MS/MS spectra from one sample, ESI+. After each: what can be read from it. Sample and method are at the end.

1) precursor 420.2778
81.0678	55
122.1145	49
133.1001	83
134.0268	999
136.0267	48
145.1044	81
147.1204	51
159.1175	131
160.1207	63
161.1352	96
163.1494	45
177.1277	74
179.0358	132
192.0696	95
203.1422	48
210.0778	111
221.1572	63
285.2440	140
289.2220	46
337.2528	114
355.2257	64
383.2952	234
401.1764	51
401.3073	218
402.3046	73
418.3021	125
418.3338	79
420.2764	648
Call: Ion C21H42NO5S+, likely [M+H]+ of C21H41NO5S; structure open. This scan alone may not settle the call. RT 422 s.
Peaks: 134.0268 C4H8NO2S+; 145.1044 C8H17S+; 147.1204 C8H19S+; 159.1175 C12H15+; 161.1352 C9H21S+; 163.1494 C12H19+; 177.1277 C12H17O+; 192.0696 C7H14NO3S+; 203.1422 C14H19O+; 221.1572 C11H25O2S+; 285.2440 C17H33O3+; 289.2220 C16H33O2S+; 420.2764 precursor
Chance of each structure for C21H41NO5S [M+H]+: 10% CCCCCCCCCCCCCC(=O)OCC(O)CSCC(NC)C(=O)O (in silico); 90% none of these

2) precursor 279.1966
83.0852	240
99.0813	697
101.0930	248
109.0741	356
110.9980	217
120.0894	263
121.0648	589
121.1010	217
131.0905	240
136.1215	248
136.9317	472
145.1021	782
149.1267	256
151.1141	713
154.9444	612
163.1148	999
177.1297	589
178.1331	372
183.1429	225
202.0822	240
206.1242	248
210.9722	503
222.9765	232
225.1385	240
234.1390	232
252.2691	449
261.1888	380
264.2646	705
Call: Precursor loses C2H7N to 234.1390. By mass alone: 145.1021 C11H13+, 83.0852 C6H11+. No formula scored well. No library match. RT 421 s.

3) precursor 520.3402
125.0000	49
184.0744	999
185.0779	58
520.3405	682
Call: Probably LPC 18:2, C26H50NO7P, as [M+H]+. RT 425 s.
Peaks: 125.0000 C2H6O4P+; 184.0744 C5H15NO4P+; 520.3405 precursor

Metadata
Species: Mus musculus
Acquired on: maXis
Preparation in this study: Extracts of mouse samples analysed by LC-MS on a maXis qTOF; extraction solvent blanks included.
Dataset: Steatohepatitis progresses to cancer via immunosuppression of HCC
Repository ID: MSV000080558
